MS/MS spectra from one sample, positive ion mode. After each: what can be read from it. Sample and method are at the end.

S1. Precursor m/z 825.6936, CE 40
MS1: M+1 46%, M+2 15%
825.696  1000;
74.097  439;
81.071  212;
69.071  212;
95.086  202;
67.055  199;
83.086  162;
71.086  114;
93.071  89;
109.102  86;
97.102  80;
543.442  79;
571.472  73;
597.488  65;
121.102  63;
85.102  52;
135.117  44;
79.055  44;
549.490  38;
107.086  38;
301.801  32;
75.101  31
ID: Assigned ions: 81.071 C6H9+, 69.071 C5H9+. Ion formula C51H94NaO6+; adduct and structure open. Class: Glycerolipids. Estimated probability 0.93. Observed at 604 s.

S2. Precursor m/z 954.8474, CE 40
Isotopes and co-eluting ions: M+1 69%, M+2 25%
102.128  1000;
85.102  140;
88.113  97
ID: Tentative composition C61H112NO6+. Estimated probability 0.77. Observed at 604 s.

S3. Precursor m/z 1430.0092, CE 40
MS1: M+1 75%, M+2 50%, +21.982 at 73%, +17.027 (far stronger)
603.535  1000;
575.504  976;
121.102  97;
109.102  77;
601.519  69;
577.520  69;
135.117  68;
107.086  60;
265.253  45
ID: Ion formula C79H147O17P2+; adduct and structure open. Some main peaks are unassigned, so the spectrum may be mixed. Observed at 605 s.

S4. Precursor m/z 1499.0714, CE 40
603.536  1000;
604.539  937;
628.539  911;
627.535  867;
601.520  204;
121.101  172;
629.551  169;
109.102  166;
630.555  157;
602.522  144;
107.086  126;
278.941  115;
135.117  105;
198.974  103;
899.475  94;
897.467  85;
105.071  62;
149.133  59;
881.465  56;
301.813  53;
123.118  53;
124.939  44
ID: Ion formula C83H154NO17P2+; adduct and structure open. Some main peaks are unassigned, so the spectrum may be mixed. Observed at 605 s.

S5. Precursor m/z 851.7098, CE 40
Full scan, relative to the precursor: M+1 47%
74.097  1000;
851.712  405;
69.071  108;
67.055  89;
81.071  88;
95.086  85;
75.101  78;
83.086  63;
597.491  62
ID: Fragment formulas: 95.086 C7H11+, 81.071 C6H9+, 69.071 C5H9+, 67.055 C5H7+. Tentative composition C53H96NaO6+. Some main peaks are unassigned, so the spectrum may be mixed. Observed at 606 s.

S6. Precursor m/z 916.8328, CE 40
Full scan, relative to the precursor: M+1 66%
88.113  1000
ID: Tentative composition C58H110NO6+. Estimated probability 0.83. Observed at 606 s.

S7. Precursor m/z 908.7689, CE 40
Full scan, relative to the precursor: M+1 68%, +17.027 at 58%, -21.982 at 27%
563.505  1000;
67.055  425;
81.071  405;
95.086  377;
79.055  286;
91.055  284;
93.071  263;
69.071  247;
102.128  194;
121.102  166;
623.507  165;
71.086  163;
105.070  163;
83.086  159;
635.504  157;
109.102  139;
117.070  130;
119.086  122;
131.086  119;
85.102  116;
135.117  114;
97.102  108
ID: Ion formula C58H102NO6+; adduct and structure open. Class: Glycerolipids. Estimated probability 1.00. Observed at 607 s.

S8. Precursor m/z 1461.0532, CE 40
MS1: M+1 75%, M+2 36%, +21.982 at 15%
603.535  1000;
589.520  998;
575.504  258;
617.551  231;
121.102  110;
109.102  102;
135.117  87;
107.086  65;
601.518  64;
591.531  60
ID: Low-mass fragments fit 135.117 C10H15+, 121.102 C9H13+, 109.102 C8H13+, 107.086 C8H11+. Observed at 608 s.

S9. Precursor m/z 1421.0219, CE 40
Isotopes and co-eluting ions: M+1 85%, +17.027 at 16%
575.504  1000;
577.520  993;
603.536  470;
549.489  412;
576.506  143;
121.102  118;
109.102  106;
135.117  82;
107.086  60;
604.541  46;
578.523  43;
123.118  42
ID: Ion formula C77H148NO17P2+; adduct and structure open. Some main peaks are unassigned, so the spectrum may be mixed. Observed at 608 s.

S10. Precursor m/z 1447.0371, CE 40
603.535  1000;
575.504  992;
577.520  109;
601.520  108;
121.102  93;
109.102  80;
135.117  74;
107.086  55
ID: Ion formula C79H150NO17P2+; adduct and structure open. Some main peaks are unassigned, so the spectrum may be mixed. Observed at 608 s.

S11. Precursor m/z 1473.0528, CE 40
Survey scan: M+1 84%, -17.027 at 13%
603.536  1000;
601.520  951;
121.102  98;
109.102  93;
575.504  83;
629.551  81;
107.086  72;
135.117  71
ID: Ion formula C81H152NO17P2+; adduct and structure open. Some main peaks are unassigned, so the spectrum may be mixed. Observed at 609 s.

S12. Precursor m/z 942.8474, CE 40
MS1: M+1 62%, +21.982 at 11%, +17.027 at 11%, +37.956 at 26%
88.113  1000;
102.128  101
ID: Tentative composition C60H112NO6+. Estimated probability 0.83. Observed at 609 s.

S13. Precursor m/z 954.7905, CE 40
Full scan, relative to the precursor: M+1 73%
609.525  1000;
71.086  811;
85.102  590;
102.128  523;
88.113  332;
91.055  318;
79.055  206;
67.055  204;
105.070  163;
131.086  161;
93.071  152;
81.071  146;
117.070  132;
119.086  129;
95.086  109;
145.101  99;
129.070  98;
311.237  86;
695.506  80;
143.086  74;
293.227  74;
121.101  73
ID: Tentative composition C58H109KNO6+. This ion alone may not settle the call. Estimated probability 0.81. Observed at 610 s.

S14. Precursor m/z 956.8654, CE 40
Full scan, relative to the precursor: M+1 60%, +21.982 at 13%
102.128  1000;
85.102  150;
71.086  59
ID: Fragments: 85.102 C6H13+, 71.086 C5H11+. Tentative composition C61H114NO6+. Estimated probability 0.88. Observed at 610 s.

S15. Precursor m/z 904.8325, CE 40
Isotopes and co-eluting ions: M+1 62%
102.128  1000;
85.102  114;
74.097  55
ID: Tentative composition C57H110NO6+. Estimated probability 0.86. Observed at 611 s.

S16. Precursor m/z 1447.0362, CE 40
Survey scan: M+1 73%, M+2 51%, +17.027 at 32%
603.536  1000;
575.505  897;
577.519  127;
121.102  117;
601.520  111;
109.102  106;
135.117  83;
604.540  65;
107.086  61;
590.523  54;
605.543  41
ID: Ion formula C79H150NO17P2+; adduct and structure open. Some main peaks are unassigned, so the spectrum may be mixed. Observed at 612 s.

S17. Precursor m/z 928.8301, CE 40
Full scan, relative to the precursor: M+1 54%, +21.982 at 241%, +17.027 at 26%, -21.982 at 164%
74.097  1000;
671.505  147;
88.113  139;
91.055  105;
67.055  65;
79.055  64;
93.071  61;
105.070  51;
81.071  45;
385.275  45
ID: Tentative composition C59H110NO6+. Estimated probability 0.82. Observed at 613 s.

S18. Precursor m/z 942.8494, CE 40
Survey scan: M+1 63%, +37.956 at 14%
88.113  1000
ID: Tentative composition C60H112NO6+. Estimated probability 0.83. Observed at 614 s.

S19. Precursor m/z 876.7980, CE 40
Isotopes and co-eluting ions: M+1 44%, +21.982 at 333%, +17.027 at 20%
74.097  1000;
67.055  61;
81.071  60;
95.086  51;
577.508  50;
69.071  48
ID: Tentative composition C55H106NO6+. A better scan would help confirm this. Estimated probability 0.89. Observed at 614 s.

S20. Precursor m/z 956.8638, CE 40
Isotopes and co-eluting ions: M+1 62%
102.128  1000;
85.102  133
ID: Tentative composition C61H114NO6+. Estimated probability 0.88. Observed at 614 s.

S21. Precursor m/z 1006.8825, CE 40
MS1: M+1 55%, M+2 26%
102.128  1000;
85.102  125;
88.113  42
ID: Tentative composition C65H116NO6+. Estimated probability 0.79. Observed at 615 s.

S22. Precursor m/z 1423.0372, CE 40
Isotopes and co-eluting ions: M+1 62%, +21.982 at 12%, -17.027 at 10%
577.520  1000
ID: Ion formula C77H150NO17P2+; adduct and structure open. Some main peaks are unassigned, so the spectrum may be mixed. Observed at 615 s.

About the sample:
Sample origin: Homo sapiens; Rickettsia parkeri
Mass spectrometer: Thermo Q Exactive HF hybrid Orbitrap
This injection: material: A549 cells; time: 4 days; treatment: Rickettsia parkeri infection; strain: A549
Study: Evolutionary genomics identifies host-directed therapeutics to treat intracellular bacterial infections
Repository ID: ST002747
